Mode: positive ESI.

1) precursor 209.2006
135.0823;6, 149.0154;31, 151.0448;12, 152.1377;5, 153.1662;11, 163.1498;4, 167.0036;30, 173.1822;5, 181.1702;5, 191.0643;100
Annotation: Composition C13H25N2+; not identified further. A better scan would help confirm this. Some main peaks are unassigned, so the spectrum may be mixed. It comes off at 44.3 min.

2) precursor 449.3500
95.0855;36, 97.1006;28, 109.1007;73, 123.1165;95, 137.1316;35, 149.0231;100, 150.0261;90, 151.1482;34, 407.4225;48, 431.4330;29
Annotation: Fragments with one fitting formula: 151.1482 C11H19+, 137.1316 C10H17+, 123.1165 C9H15+, 109.1007 C8H13+, 97.1006 C7H13+, 95.0855 C7H11+. No formula scored well. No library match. It comes off at 44.9 min.

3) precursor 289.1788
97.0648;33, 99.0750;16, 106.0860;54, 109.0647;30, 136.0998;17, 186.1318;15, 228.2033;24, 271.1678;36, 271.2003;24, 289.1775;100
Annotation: Ion formula probably C18H25O3+. It comes off at 45.8 min.

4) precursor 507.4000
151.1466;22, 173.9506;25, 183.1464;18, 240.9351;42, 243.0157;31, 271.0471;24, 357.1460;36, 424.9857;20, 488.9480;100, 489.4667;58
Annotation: No formula scored well. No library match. It comes off at 44.1 min.

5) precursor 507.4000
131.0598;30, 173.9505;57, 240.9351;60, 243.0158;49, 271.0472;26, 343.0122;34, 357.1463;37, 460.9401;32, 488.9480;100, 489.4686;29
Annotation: Fragments with one fitting formula: 131.0598 C8H7N2+. No formula scored well. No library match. It comes off at 45.1 min.

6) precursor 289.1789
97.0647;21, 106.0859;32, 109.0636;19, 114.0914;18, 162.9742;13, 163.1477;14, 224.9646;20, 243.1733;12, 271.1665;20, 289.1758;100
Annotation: Ion formula probably C18H25O3+. It comes off at 44.8 min.

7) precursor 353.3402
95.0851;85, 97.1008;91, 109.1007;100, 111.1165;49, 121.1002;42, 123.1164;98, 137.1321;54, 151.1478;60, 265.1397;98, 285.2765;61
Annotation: Likely formula C23H44O2 ([M+H]+, ion C23H45O2+). Confidence 0.77. It comes off at 43.3 min.
Peak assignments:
- m/z 285.2765 C18H37O2+ (loss of C5H8)
- m/z 151.1478 C11H19+
- m/z 137.1321 C10H17+
- m/z 123.1164 C9H15+
- m/z 121.1002 C9H13+
- m/z 111.1165 C8H15+
- m/z 109.1007 C8H13+
- m/z 97.1008 C7H13+
- m/z 95.0851 C7H11+

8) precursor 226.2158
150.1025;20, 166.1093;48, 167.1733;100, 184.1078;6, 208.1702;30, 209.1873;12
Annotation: Ion formula probably C14H28NO+. A better scan would help confirm this. Some main peaks are unassigned, so the spectrum may be mixed. It comes off at 44.2 min.

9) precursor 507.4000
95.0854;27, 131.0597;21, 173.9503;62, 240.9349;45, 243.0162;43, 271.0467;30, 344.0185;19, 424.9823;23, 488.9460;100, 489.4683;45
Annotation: Fragments with one fitting formula: 131.0597 C8H7N2+, 95.0854 C7H11+. No formula scored well. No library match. It comes off at 46.1 min.

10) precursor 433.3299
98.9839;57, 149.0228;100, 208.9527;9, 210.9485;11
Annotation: Ion formula probably C27H45O4+. Confidence 0.58. It comes off at 42.2 min.
Peak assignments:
- m/z 149.0228 C8H5O3+
Structure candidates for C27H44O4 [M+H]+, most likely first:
- 2-O-decyl 1-O-nonyl benzene-1,2-dicarboxylate, CCCCCCCCCCOC(=O)c1ccccc1C(=O)OCCCCCCCCC 0.16
- other 0.84

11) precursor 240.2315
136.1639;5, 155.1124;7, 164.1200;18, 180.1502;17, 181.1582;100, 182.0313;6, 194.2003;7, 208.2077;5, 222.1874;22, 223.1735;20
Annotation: Ion formula probably C15H30NO+. Confidence 0.80. It comes off at 42.1 min.
Peak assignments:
- m/z 181.1582 C12H21O+ (loss of C3H9N)

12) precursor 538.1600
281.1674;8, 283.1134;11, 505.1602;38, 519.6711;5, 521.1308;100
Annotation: Formula candidates: C25H29N3NaO7S+ (score 0.30, explains 71%). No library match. It comes off at 42.9 min.

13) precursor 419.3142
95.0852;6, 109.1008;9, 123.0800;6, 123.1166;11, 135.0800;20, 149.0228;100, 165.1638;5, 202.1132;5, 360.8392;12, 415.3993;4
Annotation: Likely formula C26H42O4 ([M+H]+, ion C26H43O4+). Likely class: Benzene and substituted derivatives. Confidence 0.83. It comes off at 44.3 min.
Peak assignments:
- m/z 165.1638 C12H21+
- m/z 149.0228 C8H5O3+
- m/z 135.0800 C9H11O+
- m/z 123.1166 C9H15+
- m/z 123.0800 C8H11O+
- m/z 109.1008 C8H13+
- m/z 95.0852 C7H11+
Structure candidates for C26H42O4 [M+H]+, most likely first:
- Diisononyl phthalate, CC(C)CCCCCCOC(=O)c1ccccc1C(=O)OCCCCCCC(C)C 0.30
- 2-(16-methylheptadecoxycarbonyl)benzoic acid, CC(C)CCCCCCCCCCCCCCCOC(=O)c1ccccc1C(=O)O 0.05
- Octyl decyl phthalate, CCCCCCCCCCOC(=O)c1ccccc1C(=O)OCCCCCCCC 0.03
- other 0.62

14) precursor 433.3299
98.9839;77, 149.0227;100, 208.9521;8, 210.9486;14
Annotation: Ion formula probably C27H45O4+. Confidence 0.58. It comes off at 43.3 min.
Peak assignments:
- m/z 149.0227 C8H5O3+
Structure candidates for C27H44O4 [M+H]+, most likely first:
- 2-O-decyl 1-O-nonyl benzene-1,2-dicarboxylate, CCCCCCCCCCOC(=O)c1ccccc1C(=O)OCCCCCCCCC 0.16
- other 0.84

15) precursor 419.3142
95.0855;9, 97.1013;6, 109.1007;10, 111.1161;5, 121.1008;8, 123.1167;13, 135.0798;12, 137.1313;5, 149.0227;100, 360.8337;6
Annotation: Likely formula C26H42O4 ([M+H]+, ion C26H43O4+). Likely class: Benzene and substituted derivatives. Confidence 0.84. It comes off at 45.4 min.
Peak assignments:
- m/z 149.0227 C8H5O3+
- m/z 137.1313 C10H17+
- m/z 135.0798 C9H11O+
- m/z 123.1167 C9H15+
- m/z 121.1008 C9H13+
- m/z 111.1161 C8H15+
- m/z 109.1007 C8H13+
- m/z 97.1013 C7H13+
- m/z 95.0855 C7H11+
Structure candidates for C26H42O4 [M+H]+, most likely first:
- Diisononyl phthalate, CC(C)CCCCCCOC(=O)c1ccccc1C(=O)OCCCCCCC(C)C 0.30
- 2-(16-methylheptadecoxycarbonyl)benzoic acid, CC(C)CCCCCCCCCCCCCCCOC(=O)c1ccccc1C(=O)O 0.05
- Octyl decyl phthalate, CCCCCCCCCCOC(=O)c1ccccc1C(=O)OCCCCCCCC 0.03
- other 0.62

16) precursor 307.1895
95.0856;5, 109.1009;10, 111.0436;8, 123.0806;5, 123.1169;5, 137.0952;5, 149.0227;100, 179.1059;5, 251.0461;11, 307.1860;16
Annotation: Likely formula C18H26O4 ([M+H]+, ion C18H27O4+). Confidence 0.94. It comes off at 44.6 min.
Peak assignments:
- m/z 307.1860 C18H27O4+ (precursor)
- m/z 179.1059 C11H15O2+ (loss of C7H12O2)
- m/z 149.0227 C8H5O3+ (loss of C10H22O)
- m/z 137.0952 C9H13O+ (loss of C9H14O3)
- m/z 123.1169 C9H15+ (loss of C9H12O4)
- m/z 123.0806 C8H11O+ (loss of C10H16O3)
- m/z 111.0436 C6H7O2+ (loss of C12H20O2)
- m/z 109.1009 C8H13+ (loss of C10H14O4)
- m/z 95.0856 C7H11+
Structure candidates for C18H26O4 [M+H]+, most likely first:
- Dipentyl phthalate, CCCCCOC(=O)c1ccccc1C(=O)OCCCCC 0.30
- Diisopentyl phthalate, CC(C)CCOC(=O)c1ccccc1C(=O)OCCC(C)C 0.04
- 1-O-butyl 2-O-hexyl benzene-1,2-dicarboxylate, CCCCCCOC(=O)c1ccccc1C(=O)OCCCC 0.03
- other 0.63

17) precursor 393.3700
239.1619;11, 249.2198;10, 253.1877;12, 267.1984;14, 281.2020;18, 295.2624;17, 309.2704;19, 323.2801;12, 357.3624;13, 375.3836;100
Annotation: Ion formula probably C26H49O2+. A better scan would help confirm this. Some main peaks are unassigned, so the spectrum may be mixed. It comes off at 44.8 min.

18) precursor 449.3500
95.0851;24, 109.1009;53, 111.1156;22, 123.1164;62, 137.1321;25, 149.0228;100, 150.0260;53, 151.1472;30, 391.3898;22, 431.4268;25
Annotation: Fragments with one fitting formula: 151.1472 C11H19+, 137.1321 C10H17+, 123.1164 C9H15+, 111.1156 C8H15+, 109.1009 C8H13+, 95.0851 C7H11+. No formula scored well. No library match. It comes off at 46.0 min.

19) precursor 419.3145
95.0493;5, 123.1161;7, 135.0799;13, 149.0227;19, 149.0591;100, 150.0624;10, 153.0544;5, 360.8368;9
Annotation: Likely formula C26H42O4 ([M+H]+, ion C26H43O4+). Confidence 0.88. It comes off at 43.1 min.
Peak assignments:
- m/z 153.0544 C8H9O3+
- m/z 149.0591 C9H9O2+
- m/z 149.0227 C8H5O3+
- m/z 135.0799 C9H11O+
- m/z 123.1161 C9H15+
- m/z 95.0493 C6H7O+

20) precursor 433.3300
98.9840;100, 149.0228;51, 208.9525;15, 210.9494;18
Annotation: Ion formula probably C27H45O4+. Some main peaks are unassigned, so the spectrum may be mixed. It comes off at 44.4 min.

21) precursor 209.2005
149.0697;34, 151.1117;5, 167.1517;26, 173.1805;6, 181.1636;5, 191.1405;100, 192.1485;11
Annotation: Composition C13H25N2+; not identified further. A better scan would help confirm this. Some main peaks are unassigned, so the spectrum may be mixed. It comes off at 43.2 min.

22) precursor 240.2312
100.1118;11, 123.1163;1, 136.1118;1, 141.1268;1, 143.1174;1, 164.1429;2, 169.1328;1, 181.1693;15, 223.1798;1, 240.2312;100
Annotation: Ion formula probably C15H30NO+. It comes off at 43.3 min.

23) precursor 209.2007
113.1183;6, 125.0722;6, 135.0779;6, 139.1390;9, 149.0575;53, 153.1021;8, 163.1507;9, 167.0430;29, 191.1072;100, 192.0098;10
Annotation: Composition C13H25N2+; not identified further. A better scan would help confirm this. Some main peaks are unassigned, so the spectrum may be mixed. It comes off at 42.1 min.

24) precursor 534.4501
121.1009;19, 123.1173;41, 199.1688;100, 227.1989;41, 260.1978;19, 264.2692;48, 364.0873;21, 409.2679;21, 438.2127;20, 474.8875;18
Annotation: Ion formula probably C33H60NO4+. Confidence 0.74. It comes off at 44.7 min.
Peak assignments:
- m/z 264.2692 C18H34N+
- m/z 227.1989 C14H27O2+
- m/z 199.1688 C12H23O2+
- m/z 123.1173 C9H15+
- m/z 121.1009 C9H13+

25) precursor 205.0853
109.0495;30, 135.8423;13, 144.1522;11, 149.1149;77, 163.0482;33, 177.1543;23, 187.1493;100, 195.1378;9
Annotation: Composition C12H13O3+; not identified further. A better scan would help confirm this. Some main peaks are unassigned, so the spectrum may be mixed. It comes off at 43.6 min.

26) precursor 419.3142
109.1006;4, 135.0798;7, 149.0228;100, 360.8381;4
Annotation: Likely formula C26H42O4 ([M+H]+, ion C26H43O4+). Likely class: Benzene and substituted derivatives. Confidence 0.76. It comes off at 41.9 min.
Peak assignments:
- m/z 149.0228 C8H5O3+
- m/z 135.0798 C9H11O+
- m/z 109.1006 C8H13+
Structure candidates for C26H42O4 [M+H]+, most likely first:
- Diisononyl phthalate, CC(C)CCCCCCOC(=O)c1ccccc1C(=O)OCCCCCCC(C)C 0.09
- Octyl decyl phthalate, CCCCCCCCCCOC(=O)c1ccccc1C(=O)OCCCCCCCC 0.05
- 1-O-dodecyl 2-O-(4-methylpentyl) benzene-1,2-dicarboxylate, CCCCCCCCCCCCOC(=O)c1ccccc1C(=O)OCCCC(C)C 0.04
- Di(2-nonyl) phthalate, CCCCCCCC(C)OC(=O)c1ccccc1C(=O)OC(C)CCCCCCC 0.03
- Dinonyl phthalate, CCCCCCCCCOC(=O)c1ccccc1C(=O)OCCCCCCCCC 0.03
- other 0.76

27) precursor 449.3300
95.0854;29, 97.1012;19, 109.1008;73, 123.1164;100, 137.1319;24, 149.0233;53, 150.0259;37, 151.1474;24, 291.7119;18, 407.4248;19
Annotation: Fragments with one fitting formula: 151.1474 C11H19+, 137.1319 C10H17+, 123.1164 C9H15+, 109.1008 C8H13+, 97.1012 C7H13+, 95.0854 C7H11+. No formula scored well. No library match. It comes off at 43.9 min.

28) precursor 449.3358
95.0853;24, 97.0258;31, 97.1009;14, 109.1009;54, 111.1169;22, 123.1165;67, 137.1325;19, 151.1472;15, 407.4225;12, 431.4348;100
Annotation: Fragments with one fitting formula: 151.1472 C11H19+, 137.1325 C10H17+, 123.1165 C9H15+, 111.1169 C8H15+, 109.1009 C8H13+, 97.1009 C7H13+, 95.0853 C7H11+. No formula scored well. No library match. It comes off at 42.7 min.

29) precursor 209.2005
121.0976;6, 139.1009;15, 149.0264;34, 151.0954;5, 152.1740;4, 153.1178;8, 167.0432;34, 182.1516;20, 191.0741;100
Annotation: Composition C13H25N2+; not identified further. A better scan would help confirm this. Some main peaks are unassigned, so the spectrum may be mixed. It comes off at 46.1 min.

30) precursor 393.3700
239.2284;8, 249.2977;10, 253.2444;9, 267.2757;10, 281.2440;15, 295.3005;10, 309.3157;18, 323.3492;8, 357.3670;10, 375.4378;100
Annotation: Ion formula probably C26H49O2+. A better scan would help confirm this. Some main peaks are unassigned, so the spectrum may be mixed. It comes off at 43.7 min.

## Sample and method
Sample origin: Homo sapiens
MS platform: LTQ Orbitrap Velos
This injection: method: lipidomics LC-MS/MS, HSST3 column, positive mode; time: 0 h; treatment: icMERS-CoV infection; material: primary lung fibroblasts
Data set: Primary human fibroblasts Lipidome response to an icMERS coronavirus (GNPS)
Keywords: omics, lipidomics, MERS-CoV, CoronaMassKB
